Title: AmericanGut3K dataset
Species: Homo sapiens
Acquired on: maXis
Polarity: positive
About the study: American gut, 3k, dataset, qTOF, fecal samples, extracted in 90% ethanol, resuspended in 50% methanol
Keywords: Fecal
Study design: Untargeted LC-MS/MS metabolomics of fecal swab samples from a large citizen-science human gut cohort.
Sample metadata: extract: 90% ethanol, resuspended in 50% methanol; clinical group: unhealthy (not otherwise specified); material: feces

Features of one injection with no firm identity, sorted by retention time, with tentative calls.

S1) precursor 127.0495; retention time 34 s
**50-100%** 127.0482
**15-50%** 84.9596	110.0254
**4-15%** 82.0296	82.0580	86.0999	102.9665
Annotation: Ion formula probably C5H7N2O2+. This scan alone may not settle the call.

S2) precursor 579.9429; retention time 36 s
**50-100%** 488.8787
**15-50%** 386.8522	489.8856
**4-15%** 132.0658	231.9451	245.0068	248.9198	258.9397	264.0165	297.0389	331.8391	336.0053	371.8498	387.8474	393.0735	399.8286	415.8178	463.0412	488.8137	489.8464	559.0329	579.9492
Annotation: Neutral losses: C3H9NO2 to 488.8787. Fragments with one fitting formula: 132.0658 C5H10NO3+. Formula: undetermined. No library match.

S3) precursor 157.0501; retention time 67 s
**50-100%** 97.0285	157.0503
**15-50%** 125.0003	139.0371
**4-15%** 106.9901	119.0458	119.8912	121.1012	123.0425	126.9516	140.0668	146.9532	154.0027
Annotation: Neutral losses: C2H4O2 to 97.0285. Fragments with one fitting formula: 97.0285 C5H5O2+. Formula: undetermined. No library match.

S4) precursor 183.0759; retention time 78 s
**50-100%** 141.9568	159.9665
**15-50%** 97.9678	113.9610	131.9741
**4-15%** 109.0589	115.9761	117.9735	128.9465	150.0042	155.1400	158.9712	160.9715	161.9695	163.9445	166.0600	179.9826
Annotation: Likely inorganic or metal-containing ion.

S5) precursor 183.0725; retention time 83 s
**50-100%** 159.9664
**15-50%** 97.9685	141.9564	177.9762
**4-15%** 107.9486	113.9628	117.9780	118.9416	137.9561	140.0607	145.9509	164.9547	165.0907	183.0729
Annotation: Likely inorganic or metal-containing ion.

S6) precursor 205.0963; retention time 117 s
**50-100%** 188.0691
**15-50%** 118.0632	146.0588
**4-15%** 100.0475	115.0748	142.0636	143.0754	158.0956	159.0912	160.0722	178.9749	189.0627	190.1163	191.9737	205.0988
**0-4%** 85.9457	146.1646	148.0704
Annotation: [M+H]+ of C11H12N2O2, probably Tryptophan, NC(Cc1c[nH]c2ccccc12)C(=O)O. Likely class: Indoles and derivatives. This scan alone may not settle the call.
Assigned peaks: 188.0691 = C11H10NO2+ (loss of NH3) | 159.0912 = C10H11N2+ tryptophan immonium | 146.0588 = C9H8NO+ (loss of C2H5NO) | 142.0636 = C10H8N+ (loss of CH5NO2)
Candidates for C11H12N2O2 [M+H]+, with the chance of each: Tryptophan, NC(Cc1c[nH]c2ccccc12)C(=O)O 79% | other 21%

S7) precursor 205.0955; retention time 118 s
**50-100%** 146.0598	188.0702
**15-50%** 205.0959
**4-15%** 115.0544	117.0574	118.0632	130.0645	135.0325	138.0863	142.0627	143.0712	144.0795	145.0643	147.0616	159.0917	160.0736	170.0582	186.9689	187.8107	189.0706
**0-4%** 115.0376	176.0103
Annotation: [M+H]+ of C11H12N2O2, probably Tryptophan, NC(Cc1c[nH]c2ccccc12)C(=O)O. Likely class: Indoles and derivatives.
Assigned peaks: 205.0959 = C11H13N2O2+ (precursor) | 188.0702 = C11H10NO2+ (loss of NH3) | 170.0582 = C11H8NO+ (loss of H2O + NH3) | 159.0917 = C10H11N2+ tryptophan immonium | 146.0598 = C9H8NO+ (loss of C2H5NO) | 145.0643 = C10H9O+ (loss of CH4N2O) | 144.0795 = C10H10N+ (loss of CH3NO2) | 143.0712 = C10H9N+• | 130.0645 = C9H8N+ indolylmethyl (quinolinium) | 115.0544 = C9H7+ (loss of C2H6N2O2)
Candidates for C11H12N2O2 [M+H]+, with the chance of each: Tryptophan, NC(Cc1c[nH]c2ccccc12)C(=O)O 82% | other 18%

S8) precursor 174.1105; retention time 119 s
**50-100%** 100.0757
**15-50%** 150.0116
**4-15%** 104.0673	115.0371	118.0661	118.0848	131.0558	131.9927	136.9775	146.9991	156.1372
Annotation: Fragments with one fitting formula: 118.0848 C5H12NO2+, 100.0757 C5H10NO+. Formula: undetermined. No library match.
